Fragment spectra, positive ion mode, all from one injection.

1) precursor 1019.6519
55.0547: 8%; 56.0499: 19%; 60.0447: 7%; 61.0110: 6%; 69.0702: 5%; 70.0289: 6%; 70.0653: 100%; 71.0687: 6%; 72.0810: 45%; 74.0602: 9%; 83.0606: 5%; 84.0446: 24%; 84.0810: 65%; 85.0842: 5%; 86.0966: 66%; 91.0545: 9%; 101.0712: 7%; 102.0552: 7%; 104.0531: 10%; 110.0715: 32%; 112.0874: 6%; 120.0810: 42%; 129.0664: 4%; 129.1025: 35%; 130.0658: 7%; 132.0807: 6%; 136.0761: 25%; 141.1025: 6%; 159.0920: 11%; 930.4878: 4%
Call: Fragments with one fitting formula: 159.0920 C10H11N2+, 136.0761 C8H10NO+, 132.0807 C9H10N+, 130.0658 C9H8N+, 129.1025 C6H13N2O+, 120.0810 C8H10N+, 110.0715 C5H8N3+, 102.0552 C4H8NO2+, 101.0712 C4H9N2O+, 91.0545 C7H7+, 86.0966 C5H12N+, 84.0810 C5H10N+, 84.0446 C4H6NO+, 83.0606 C4H7N2+, 74.0602 C3H8NO+, 72.0810 C4H10N+, 70.0653 C4H8N+, 70.0289 C3H4NO+, 60.0447 C2H6NO+, 56.0499 C3H6N+, 55.0547 C4H7+. No confident formula. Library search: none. Retention time: 306 s.

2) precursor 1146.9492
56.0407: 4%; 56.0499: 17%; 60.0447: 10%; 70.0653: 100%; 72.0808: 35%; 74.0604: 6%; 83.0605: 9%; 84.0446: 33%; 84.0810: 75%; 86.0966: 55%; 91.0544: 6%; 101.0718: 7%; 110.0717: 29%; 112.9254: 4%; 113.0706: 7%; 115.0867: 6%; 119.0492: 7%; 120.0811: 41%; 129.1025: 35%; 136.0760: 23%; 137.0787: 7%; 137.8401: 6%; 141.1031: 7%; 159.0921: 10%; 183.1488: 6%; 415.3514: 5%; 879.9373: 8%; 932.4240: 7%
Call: Fragments with one fitting formula: 159.0921 C10H11N2+, 141.1031 C7H13N2O+, 129.1025 C6H13N2O+, 120.0811 C8H10N+, 115.0867 C5H11N2O+, 113.0706 C5H9N2O+, 101.0718 C4H9N2O+, 91.0544 C7H7+, 86.0966 C5H12N+, 84.0810 C5H10N+, 84.0446 C4H6NO+, 83.0605 C4H7N2+, 74.0604 C3H8NO+, 72.0808 C4H10N+, 70.0653 C4H8N+, 60.0447 C2H6NO+, 56.0499 C3H6N+. No confident formula. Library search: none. Retention time: 306 s.

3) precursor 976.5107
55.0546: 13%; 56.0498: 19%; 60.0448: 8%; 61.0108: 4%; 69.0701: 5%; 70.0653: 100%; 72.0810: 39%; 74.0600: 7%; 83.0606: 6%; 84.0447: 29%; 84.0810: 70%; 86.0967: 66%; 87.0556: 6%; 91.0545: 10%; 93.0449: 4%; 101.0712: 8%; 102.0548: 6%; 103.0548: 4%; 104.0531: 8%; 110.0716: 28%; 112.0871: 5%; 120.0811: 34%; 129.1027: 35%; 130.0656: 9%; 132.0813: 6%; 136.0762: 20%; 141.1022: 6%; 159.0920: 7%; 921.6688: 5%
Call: Tentative composition C47H76NO20+. The selected precursor is its M+2 isotope peak. Retention time: 307 s.

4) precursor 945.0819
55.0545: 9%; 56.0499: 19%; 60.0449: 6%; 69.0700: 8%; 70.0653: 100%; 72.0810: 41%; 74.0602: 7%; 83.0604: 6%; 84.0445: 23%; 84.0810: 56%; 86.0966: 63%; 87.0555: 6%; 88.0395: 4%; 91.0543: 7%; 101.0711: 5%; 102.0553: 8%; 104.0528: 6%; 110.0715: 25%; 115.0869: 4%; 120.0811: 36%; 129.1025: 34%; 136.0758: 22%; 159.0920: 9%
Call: Fragments with one fitting formula: 159.0920 C10H11N2+, 120.0811 C8H10N+, 110.0715 C5H8N3+, 102.0553 C4H8NO2+, 101.0711 C4H9N2O+, 91.0543 C7H7+, 87.0555 C3H7N2O+, 86.0966 C5H12N+, 84.0810 C5H10N+, 84.0445 C4H6NO+, 83.0604 C4H7N2+, 74.0602 C3H8NO+, 72.0810 C4H10N+, 70.0653 C4H8N+, 69.0700 C5H9+, 60.0449 C2H6NO+, 56.0499 C3H6N+, 55.0545 C4H7+. No confident formula. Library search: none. Retention time: 307 s.

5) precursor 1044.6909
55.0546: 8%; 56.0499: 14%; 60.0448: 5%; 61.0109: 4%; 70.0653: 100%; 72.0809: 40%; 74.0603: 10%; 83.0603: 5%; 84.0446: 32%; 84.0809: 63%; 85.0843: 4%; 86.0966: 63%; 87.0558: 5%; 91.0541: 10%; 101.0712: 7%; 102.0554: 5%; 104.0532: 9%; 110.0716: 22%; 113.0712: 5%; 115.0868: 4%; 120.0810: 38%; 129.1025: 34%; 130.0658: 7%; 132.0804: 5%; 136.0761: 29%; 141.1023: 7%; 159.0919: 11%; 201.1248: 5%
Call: Fragments with one fitting formula: 159.0919 C10H11N2+, 136.0761 C8H10NO+, 130.0658 C9H8N+, 120.0810 C8H10N+, 101.0712 C4H9N2O+, 91.0541 C7H7+, 87.0558 C3H7N2O+, 86.0966 C5H12N+, 84.0809 C5H10N+, 84.0446 C4H6NO+, 74.0603 C3H8NO+, 72.0809 C4H10N+, 70.0653 C4H8N+, 56.0499 C3H6N+, 55.0546 C4H7+. No confident formula. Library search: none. Retention time: 307 s.

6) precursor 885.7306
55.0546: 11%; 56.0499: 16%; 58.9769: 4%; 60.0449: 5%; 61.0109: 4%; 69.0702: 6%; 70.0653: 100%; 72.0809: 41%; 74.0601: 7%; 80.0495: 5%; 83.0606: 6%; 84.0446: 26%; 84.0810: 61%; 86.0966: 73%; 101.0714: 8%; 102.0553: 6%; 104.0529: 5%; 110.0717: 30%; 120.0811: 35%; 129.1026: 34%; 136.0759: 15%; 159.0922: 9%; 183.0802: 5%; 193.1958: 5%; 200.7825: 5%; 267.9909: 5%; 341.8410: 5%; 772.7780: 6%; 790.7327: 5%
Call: Fragments with one fitting formula: 159.0922 C10H11N2+, 129.1026 C6H13N2O+, 120.0811 C8H10N+, 102.0553 C4H8NO2+, 101.0714 C4H9N2O+, 86.0966 C5H12N+, 84.0810 C5H10N+, 84.0446 C4H6NO+, 83.0606 C4H7N2+, 74.0601 C3H8NO+, 72.0809 C4H10N+, 70.0653 C4H8N+, 69.0702 C5H9+, 60.0449 C2H6NO+, 56.0499 C3H6N+, 55.0546 C4H7+. No confident formula. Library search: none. Retention time: 307 s.

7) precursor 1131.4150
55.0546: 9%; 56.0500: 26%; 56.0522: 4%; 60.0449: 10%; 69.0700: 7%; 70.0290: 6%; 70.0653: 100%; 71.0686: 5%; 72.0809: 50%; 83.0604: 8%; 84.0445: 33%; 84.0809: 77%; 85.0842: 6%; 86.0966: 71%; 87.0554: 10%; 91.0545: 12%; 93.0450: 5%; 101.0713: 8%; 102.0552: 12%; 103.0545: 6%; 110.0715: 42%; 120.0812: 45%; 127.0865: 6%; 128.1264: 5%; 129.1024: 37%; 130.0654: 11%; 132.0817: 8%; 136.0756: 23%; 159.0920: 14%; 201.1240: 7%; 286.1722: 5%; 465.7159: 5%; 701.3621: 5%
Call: Fragments with one fitting formula: 159.0920 C10H11N2+, 132.0817 C9H10N+, 130.0654 C9H8N+, 120.0812 C8H10N+, 110.0715 C5H8N3+, 103.0545 C8H7+, 102.0552 C4H8NO2+, 101.0713 C4H9N2O+, 91.0545 C7H7+, 87.0554 C3H7N2O+, 86.0966 C5H12N+, 84.0809 C5H10N+, 84.0445 C4H6NO+, 83.0604 C4H7N2+, 72.0809 C4H10N+, 70.0653 C4H8N+, 70.0290 C3H4NO+, 69.0700 C5H9+, 60.0449 C2H6NO+, 56.0500 C3H6N+, 55.0546 C4H7+. No confident formula. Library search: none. Retention time: 307 s.

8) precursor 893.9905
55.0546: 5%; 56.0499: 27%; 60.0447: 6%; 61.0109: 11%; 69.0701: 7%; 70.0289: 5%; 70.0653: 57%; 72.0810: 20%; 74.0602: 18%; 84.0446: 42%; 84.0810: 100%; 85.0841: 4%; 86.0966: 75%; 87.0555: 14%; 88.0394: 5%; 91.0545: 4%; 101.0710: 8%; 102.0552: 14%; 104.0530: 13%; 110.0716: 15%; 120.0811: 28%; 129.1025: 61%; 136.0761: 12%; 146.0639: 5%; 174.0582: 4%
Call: Fragments with one fitting formula: 136.0761 C8H10NO+, 120.0811 C8H10N+, 102.0552 C4H8NO2+, 101.0710 C4H9N2O+, 87.0555 C3H7N2O+, 86.0966 C5H12N+, 84.0810 C5H10N+, 84.0446 C4H6NO+, 74.0602 C3H8NO+, 72.0810 C4H10N+, 70.0653 C4H8N+, 69.0701 C5H9+, 60.0447 C2H6NO+, 56.0499 C3H6N+. No confident formula. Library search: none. Retention time: 308 s.

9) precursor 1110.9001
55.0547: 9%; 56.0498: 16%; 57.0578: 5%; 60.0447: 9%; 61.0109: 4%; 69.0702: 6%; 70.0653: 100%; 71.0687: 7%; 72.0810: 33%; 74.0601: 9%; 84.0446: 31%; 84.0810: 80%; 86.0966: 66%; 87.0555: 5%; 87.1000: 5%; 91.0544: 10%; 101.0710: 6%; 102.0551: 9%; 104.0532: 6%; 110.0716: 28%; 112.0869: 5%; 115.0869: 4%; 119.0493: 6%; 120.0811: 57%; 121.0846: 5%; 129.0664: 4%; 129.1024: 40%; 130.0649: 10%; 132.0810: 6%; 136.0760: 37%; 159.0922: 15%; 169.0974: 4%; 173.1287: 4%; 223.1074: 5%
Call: Fragments with one fitting formula: 159.0922 C10H11N2+, 136.0760 C8H10NO+, 132.0810 C9H10N+, 130.0649 C9H8N+, 120.0811 C8H10N+, 102.0551 C4H8NO2+, 101.0710 C4H9N2O+, 91.0544 C7H7+, 87.0555 C3H7N2O+, 86.0966 C5H12N+, 84.0810 C5H10N+, 84.0446 C4H6NO+, 74.0601 C3H8NO+, 72.0810 C4H10N+, 70.0653 C4H8N+, 69.0702 C5H9+, 60.0447 C2H6NO+, 56.0498 C3H6N+, 55.0547 C4H7+. No confident formula. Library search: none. Retention time: 308 s.

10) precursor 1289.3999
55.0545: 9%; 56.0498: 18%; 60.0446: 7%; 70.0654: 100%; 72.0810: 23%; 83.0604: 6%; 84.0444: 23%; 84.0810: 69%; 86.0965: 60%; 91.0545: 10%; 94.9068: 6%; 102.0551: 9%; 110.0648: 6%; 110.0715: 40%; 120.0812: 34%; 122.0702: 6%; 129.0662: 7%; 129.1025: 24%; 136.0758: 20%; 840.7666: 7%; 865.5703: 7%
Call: Fragments with one fitting formula: 129.0662 C5H9N2O2+, 120.0812 C8H10N+, 110.0715 C5H8N3+, 102.0551 C4H8NO2+, 91.0545 C7H7+, 86.0965 C5H12N+, 84.0810 C5H10N+, 84.0444 C4H6NO+, 83.0604 C4H7N2+, 72.0810 C4H10N+, 70.0654 C4H8N+, 60.0446 C2H6NO+, 56.0498 C3H6N+, 55.0545 C4H7+. No confident formula. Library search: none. Retention time: 308 s.

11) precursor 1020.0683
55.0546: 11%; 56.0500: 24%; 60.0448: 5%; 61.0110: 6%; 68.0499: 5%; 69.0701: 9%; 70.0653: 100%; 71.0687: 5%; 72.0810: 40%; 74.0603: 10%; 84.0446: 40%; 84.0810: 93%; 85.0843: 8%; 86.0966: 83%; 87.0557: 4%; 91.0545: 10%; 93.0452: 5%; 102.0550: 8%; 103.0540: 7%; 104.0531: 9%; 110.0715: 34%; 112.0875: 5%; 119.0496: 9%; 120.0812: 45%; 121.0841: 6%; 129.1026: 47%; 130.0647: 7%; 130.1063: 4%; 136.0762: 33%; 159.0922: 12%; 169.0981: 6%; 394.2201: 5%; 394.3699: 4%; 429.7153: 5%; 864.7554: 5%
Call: Fragments with one fitting formula: 159.0922 C10H11N2+, 136.0762 C8H10NO+, 130.0647 C9H8N+, 129.1026 C6H13N2O+, 120.0812 C8H10N+, 110.0715 C5H8N3+, 103.0540 C8H7+, 102.0550 C4H8NO2+, 91.0545 C7H7+, 86.0966 C5H12N+, 84.0810 C5H10N+, 84.0446 C4H6NO+, 74.0603 C3H8NO+, 72.0810 C4H10N+, 70.0653 C4H8N+, 69.0701 C5H9+, 56.0500 C3H6N+, 55.0546 C4H7+. No confident formula. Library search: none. Retention time: 308 s.

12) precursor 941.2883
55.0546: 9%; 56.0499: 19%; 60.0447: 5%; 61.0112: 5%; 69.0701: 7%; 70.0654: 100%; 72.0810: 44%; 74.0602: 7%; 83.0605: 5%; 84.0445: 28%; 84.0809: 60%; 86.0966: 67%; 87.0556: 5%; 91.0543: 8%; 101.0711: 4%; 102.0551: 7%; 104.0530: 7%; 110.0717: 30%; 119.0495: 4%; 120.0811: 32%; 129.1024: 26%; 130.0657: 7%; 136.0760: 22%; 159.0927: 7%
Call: Fragments with one fitting formula: 136.0760 C8H10NO+, 130.0657 C9H8N+, 120.0811 C8H10N+, 102.0551 C4H8NO2+, 91.0543 C7H7+, 86.0966 C5H12N+, 84.0809 C5H10N+, 84.0445 C4H6NO+, 83.0605 C4H7N2+, 74.0602 C3H8NO+, 72.0810 C4H10N+, 70.0654 C4H8N+, 69.0701 C5H9+, 56.0499 C3H6N+, 55.0546 C4H7+. No confident formula. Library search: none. Retention time: 309 s.

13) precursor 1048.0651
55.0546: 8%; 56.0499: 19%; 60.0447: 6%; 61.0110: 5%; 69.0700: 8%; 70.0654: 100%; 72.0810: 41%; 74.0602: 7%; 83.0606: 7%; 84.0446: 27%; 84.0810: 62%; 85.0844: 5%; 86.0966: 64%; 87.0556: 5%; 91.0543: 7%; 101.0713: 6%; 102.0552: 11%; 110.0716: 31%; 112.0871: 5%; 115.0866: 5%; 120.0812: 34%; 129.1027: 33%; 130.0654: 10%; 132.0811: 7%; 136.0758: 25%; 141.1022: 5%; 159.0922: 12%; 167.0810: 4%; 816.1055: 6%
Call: Fragments with one fitting formula: 159.0922 C10H11N2+, 132.0811 C9H10N+, 130.0654 C9H8N+, 129.1027 C6H13N2O+, 120.0812 C8H10N+, 102.0552 C4H8NO2+, 101.0713 C4H9N2O+, 91.0543 C7H7+, 86.0966 C5H12N+, 84.0810 C5H10N+, 84.0446 C4H6NO+, 83.0606 C4H7N2+, 74.0602 C3H8NO+, 72.0810 C4H10N+, 70.0654 C4H8N+, 69.0700 C5H9+, 60.0447 C2H6NO+, 56.0499 C3H6N+, 55.0546 C4H7+. No confident formula. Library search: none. Retention time: 309 s.

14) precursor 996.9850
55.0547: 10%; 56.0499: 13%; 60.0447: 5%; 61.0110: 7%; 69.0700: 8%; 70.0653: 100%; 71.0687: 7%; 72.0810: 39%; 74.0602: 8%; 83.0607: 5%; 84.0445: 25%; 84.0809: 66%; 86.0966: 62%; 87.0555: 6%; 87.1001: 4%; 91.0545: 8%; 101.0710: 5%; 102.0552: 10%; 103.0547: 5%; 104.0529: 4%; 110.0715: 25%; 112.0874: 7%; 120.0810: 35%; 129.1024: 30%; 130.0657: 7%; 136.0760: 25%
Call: Fragments with one fitting formula: 130.0657 C9H8N+, 120.0810 C8H10N+, 110.0715 C5H8N3+, 102.0552 C4H8NO2+, 101.0710 C4H9N2O+, 91.0545 C7H7+, 87.0555 C3H7N2O+, 86.0966 C5H12N+, 84.0809 C5H10N+, 84.0445 C4H6NO+, 83.0607 C4H7N2+, 74.0602 C3H8NO+, 72.0810 C4H10N+, 70.0653 C4H8N+, 69.0700 C5H9+, 60.0447 C2H6NO+, 56.0499 C3H6N+, 55.0547 C4H7+. No confident formula. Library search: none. Retention time: 309 s.

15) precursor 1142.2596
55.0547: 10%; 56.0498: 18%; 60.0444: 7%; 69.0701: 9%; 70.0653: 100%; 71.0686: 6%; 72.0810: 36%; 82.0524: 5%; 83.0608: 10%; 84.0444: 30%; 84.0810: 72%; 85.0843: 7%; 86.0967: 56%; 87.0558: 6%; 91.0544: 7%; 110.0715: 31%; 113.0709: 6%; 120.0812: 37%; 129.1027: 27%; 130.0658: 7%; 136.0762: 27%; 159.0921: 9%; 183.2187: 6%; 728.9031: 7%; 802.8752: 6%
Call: Fragments with one fitting formula: 159.0921 C10H11N2+, 136.0762 C8H10NO+, 130.0658 C9H8N+, 129.1027 C6H13N2O+, 120.0812 C8H10N+, 113.0709 C5H9N2O+, 110.0715 C5H8N3+, 91.0544 C7H7+, 87.0558 C3H7N2O+, 86.0967 C5H12N+, 84.0810 C5H10N+, 84.0444 C4H6NO+, 83.0608 C4H7N2+, 72.0810 C4H10N+, 70.0653 C4H8N+, 69.0701 C5H9+, 60.0444 C2H6NO+, 56.0498 C3H6N+, 55.0547 C4H7+. No confident formula. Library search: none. Retention time: 309 s.

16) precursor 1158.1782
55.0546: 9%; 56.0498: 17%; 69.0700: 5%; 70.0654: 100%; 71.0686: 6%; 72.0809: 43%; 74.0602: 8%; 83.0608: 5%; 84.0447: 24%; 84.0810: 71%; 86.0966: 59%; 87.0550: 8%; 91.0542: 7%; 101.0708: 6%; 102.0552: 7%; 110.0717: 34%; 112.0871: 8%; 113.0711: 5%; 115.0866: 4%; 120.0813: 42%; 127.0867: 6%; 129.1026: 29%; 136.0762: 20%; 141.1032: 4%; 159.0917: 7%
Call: Fragments with one fitting formula: 159.0917 C10H11N2+, 136.0762 C8H10NO+, 129.1026 C6H13N2O+, 120.0813 C8H10N+, 112.0871 C5H10N3+, 102.0552 C4H8NO2+, 101.0708 C4H9N2O+, 91.0542 C7H7+, 87.0550 C3H7N2O+, 86.0966 C5H12N+, 84.0810 C5H10N+, 84.0447 C4H6NO+, 74.0602 C3H8NO+, 72.0809 C4H10N+, 70.0654 C4H8N+, 56.0498 C3H6N+, 55.0546 C4H7+. No confident formula. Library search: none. Retention time: 309 s.

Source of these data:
Sample origin: Mus musculus
Acquired on: Q Exactive
Sample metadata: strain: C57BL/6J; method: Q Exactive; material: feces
Title: Hyperglycemic Gut Antibiotic Resilience
MassIVE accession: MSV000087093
